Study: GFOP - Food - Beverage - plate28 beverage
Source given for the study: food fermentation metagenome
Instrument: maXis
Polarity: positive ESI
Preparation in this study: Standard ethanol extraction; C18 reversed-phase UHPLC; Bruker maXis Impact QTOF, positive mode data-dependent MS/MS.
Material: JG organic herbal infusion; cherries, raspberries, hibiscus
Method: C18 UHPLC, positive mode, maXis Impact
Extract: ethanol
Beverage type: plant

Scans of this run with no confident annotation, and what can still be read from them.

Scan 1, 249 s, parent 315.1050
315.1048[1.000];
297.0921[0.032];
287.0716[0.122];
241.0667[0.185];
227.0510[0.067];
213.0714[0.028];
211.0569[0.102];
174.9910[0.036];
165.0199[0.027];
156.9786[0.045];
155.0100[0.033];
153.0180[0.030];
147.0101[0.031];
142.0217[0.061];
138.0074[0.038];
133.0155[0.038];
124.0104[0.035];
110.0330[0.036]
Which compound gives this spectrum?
Ion formula C12H20NaO8+; adduct and structure open. Another ion of the same compound would help confirm this.

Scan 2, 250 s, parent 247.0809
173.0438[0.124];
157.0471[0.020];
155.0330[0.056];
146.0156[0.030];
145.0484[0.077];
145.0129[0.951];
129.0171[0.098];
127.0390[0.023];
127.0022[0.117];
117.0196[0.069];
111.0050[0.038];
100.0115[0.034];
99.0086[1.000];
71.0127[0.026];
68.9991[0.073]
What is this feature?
By mass alone: 145.0129 C5H5O5+, 127.0022 C5H3O4+.

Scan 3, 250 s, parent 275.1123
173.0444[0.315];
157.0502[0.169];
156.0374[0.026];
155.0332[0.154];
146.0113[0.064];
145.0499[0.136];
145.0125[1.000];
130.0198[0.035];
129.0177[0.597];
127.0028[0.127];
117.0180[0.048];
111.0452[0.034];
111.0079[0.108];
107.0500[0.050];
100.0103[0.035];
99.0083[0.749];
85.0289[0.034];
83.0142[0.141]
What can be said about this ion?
C12H19O7+; most likely C12H18O7 as [M+H]+. No structure assigned. Confidence 0.82.
Fragment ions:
- 173.0444 = C7H9O5+
- 157.0502 = C7H9O4+
- 155.0332 = C7H7O4+
- 145.0499 = C6H9O4+
- 145.0125 = C5H5O5+
- 129.0177 = C5H5O4+
- 127.0028 = C5H3O4+
- 117.0180 = C4H5O4+
- 111.0079 = C5H3O3+
- 107.0500 = C7H7O+
- 99.0083 = C4H3O3+
Candidates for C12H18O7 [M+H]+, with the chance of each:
- 28% triethyl 1-oxopropane-1,2,3-tricarboxylate, CCOC(=O)CC(C(=O)OCC)C(=O)C(=O)OCC
- 4% CCOC(=O)C=C(C(=O)OCC)C(O)C(=O)OCC (in silico)
- 68% other

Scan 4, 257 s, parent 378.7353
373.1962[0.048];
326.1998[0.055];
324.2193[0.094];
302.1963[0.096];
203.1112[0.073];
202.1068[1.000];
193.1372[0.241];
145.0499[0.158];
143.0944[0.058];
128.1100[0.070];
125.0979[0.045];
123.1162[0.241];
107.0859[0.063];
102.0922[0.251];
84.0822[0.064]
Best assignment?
By mass alone: 145.0499 C6H9O4+, 107.0859 C8H11+.

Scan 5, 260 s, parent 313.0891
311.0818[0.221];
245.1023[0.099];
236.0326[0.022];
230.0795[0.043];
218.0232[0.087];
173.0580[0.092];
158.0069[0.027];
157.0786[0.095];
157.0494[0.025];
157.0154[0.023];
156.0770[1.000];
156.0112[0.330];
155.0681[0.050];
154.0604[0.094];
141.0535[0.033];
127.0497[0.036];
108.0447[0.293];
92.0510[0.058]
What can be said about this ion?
By mass alone: 156.0770 C6H10N3O2+, 108.0447 C6H6NO+.

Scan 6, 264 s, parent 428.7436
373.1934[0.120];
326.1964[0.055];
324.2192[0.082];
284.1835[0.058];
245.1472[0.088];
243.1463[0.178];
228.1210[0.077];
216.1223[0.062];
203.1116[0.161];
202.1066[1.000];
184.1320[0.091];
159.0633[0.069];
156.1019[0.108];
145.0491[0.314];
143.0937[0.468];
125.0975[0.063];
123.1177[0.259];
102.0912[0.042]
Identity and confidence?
By mass alone: 156.1019 C8H14NO2+, 145.0491 C6H9O4+.

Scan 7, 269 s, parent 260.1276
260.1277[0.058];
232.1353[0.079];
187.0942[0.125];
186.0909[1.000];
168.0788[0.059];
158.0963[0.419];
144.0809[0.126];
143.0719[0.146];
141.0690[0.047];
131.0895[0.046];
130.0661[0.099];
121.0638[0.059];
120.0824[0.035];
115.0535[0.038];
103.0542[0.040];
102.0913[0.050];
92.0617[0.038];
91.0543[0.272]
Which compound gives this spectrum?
Tentative composition C15H18NO3+. Confidence 0.65.
Fragment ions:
- 260.1277 = precursor
- 186.0909 = C12H12NO+ loss of C3H6O2
- 158.0963 = C11H12N+
- 144.0809 = C10H10N+
- 143.0719 = C10H9N+•
- 141.0690 = C11H9+
- 121.0638 = C8H9O+
- 102.0913 = C5H12NO+
- 91.0543 = C7H7+

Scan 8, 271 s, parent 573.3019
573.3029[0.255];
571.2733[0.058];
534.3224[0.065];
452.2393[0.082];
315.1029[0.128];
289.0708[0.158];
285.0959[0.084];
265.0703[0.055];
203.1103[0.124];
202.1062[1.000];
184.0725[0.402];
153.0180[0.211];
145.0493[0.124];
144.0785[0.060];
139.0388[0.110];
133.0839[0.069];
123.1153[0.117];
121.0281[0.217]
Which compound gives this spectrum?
By mass alone: 145.0493 C6H9O4+, 139.0388 C7H7O3+, 121.0281 C7H5O2+.

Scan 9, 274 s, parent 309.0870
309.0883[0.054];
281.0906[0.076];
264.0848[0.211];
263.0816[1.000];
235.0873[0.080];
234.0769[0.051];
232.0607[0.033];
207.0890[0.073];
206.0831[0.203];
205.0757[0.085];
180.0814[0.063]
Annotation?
[M+H]+ of C17H12N2O4, probably Flazin, O=C(O)c1cc2c([nH]c3ccccc32)c(-c2ccc(CO)o2)n1. Class: Harmala alkaloids. Confidence 0.81.
Fragment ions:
- 309.0883 = precursor
- 263.0816 = C16H11N2O2+ loss of CH2O2
- 235.0873 = C15H11N2O+ loss of C2H2O3
- 206.0831 = C14H10N2+•
- 205.0757 = C14H9N2+
- 180.0814 = C13H10N+
Candidates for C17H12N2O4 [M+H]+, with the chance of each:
- 81% Flazin, O=C(O)c1cc2c([nH]c3ccccc32)c(-c2ccc(CO)o2)n1
- 19% other

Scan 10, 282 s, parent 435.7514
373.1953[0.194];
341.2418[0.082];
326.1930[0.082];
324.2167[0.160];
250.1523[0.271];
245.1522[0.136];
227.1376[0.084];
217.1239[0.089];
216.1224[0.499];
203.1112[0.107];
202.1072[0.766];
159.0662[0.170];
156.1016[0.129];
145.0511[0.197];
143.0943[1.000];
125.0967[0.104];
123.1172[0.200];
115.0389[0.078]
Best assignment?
By mass alone: 159.0662 C8H7N4+, 156.1016 C8H14NO2+, 145.0511 C7H5N4+, 123.1172 C9H15+, 115.0389 C5H7O3+.

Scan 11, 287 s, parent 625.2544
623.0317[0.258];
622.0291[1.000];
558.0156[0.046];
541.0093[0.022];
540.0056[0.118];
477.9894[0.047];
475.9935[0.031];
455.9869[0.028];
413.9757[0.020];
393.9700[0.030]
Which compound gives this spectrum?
Tentative composition C36H37N2O8+. Some main peaks are unassigned, so the spectrum may be mixed.

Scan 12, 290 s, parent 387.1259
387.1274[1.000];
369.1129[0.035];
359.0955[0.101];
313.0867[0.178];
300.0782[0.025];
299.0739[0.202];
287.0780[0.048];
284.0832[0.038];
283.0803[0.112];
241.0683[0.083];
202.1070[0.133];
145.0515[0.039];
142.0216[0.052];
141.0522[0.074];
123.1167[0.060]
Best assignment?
Mass differences fit C2H4 to 359.0955, C6H10O4 to 241.0683. By mass alone: 123.1167 C9H15+.

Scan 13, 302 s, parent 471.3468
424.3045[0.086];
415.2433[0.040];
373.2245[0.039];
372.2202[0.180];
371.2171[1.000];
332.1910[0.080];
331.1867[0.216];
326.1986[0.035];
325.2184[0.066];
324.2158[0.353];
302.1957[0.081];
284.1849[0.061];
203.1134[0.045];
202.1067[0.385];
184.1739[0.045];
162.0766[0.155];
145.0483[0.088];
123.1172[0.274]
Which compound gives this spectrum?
Ion formula C30H47O4+; adduct and structure open. Another ion of the same compound would help confirm this. Some main peaks are unassigned, so the spectrum may be mixed.

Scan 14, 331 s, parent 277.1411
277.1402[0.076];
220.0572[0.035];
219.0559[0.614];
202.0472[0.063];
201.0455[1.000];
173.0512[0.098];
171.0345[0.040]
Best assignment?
Ion formula C14H22NaO4+; adduct and structure open. Another ion of the same compound would help confirm this. Some main peaks are unassigned, so the spectrum may be mixed.

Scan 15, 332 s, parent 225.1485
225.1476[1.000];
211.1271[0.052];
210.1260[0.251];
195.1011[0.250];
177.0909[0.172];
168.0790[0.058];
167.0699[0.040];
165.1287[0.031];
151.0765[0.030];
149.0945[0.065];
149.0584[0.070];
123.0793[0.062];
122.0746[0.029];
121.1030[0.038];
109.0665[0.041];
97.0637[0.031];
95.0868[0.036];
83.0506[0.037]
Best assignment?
Tentative composition C13H21O3+. The call may need more than this one scan.

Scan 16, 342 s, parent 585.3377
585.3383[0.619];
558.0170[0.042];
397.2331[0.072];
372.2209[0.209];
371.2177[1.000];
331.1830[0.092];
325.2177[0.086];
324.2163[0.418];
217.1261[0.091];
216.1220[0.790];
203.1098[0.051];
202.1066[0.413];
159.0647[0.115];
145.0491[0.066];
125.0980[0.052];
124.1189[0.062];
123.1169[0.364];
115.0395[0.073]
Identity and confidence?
By mass alone: 145.0491 C6H9O4+, 123.1169 C9H15+.

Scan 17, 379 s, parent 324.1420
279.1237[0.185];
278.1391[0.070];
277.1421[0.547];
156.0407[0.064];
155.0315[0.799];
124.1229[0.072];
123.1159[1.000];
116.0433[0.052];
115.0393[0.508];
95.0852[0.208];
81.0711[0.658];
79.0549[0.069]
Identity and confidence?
Tentative composition C14H23NNaO6+. The call may need more than this one scan. Confidence 0.74.
Fragment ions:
- 155.0315 = C5H8NaO4+
- 123.1159 = C9H15+
- 115.0393 = C5H7O3+
- 95.0852 = C7H11+
- 79.0549 = C6H7+

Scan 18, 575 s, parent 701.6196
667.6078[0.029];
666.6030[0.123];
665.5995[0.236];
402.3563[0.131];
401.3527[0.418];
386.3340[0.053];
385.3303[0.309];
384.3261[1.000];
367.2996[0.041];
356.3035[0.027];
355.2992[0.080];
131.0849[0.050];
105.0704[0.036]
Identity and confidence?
Tentative composition C44H81N2O4+. Class: Fatty Acyls. Confidence 0.67.
Fragment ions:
- 665.5995 = C44H77N2O2+ loss of 2 H2O
- 401.3527 = C26H45N2O+
- 384.3261 = C26H42NO+
- 367.2996 = C26H39O+
- 355.2992 = C25H39O+
- 131.0849 = C10H11+
Candidates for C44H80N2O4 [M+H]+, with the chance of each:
- 28% CCCCCCC(O)CCCCCCCCCCC(=O)NCc1cccc(CNC(=O)CCCCCCCCCCC(O)CCCCCC)c1
- 17% CCCCCCC(O)CCCCCCCCCCC(=O)NCc1ccc(CNC(=O)CCCCCCCCCCC(O)CCCCCC)cc1
- 3% CCCCCCCC(O)CCCCCCCCCC(=O)NCc1cccc(CNC(=O)CCCCCCCCCC(O)CCCCCCC)c1
- 52% other

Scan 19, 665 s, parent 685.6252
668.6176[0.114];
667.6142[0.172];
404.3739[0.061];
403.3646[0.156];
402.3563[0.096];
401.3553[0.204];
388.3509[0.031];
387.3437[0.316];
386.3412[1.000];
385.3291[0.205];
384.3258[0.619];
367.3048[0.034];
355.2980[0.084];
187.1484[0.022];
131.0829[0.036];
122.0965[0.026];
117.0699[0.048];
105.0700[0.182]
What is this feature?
Tentative composition C44H81N2O3+. Confidence 0.59.
Fragment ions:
- 667.6142 = C44H79N2O2+ loss of H2O
- 386.3412 = C26H44NO+
- 384.3258 = C26H42NO+
- 117.0699 = C9H9+
- 105.0700 = C8H9+
Candidates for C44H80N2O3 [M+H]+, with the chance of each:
- 26% CCCCCCCCCCCCCCCCCC(=O)NCc1cccc(CNC(=O)CCCCCCCCCCC(O)CCCCCC)c1
- 74% other

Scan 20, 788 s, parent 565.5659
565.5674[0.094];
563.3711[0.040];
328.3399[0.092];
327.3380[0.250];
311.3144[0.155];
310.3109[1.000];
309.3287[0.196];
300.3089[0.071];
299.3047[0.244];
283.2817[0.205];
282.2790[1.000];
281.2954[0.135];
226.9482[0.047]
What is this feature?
Tentatively N-[2-(hexadecanoylamino)ethyl]octadecanamide, CCCCCCCCCCCCCCCCCC(=O)NCCNC(=O)CCCCCCCCCCCCCCC or a related isomer (C36H72N2O2, [M+H]+). Class: Fatty Acyls. Confidence 0.52.
Fragment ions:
- 565.5674 = precursor
- 310.3109 = C20H40NO+
- 299.3047 = C18H39N2O+
- 282.2790 = C18H36NO+
- 281.2954 = C18H37N2+
Candidates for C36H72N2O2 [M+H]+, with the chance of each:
- 43% N-[2-(hexadecanoylamino)ethyl]octadecanamide, CCCCCCCCCCCCCCCCCC(=O)NCCNC(=O)CCCCCCCCCCCCCCC
- 57% other
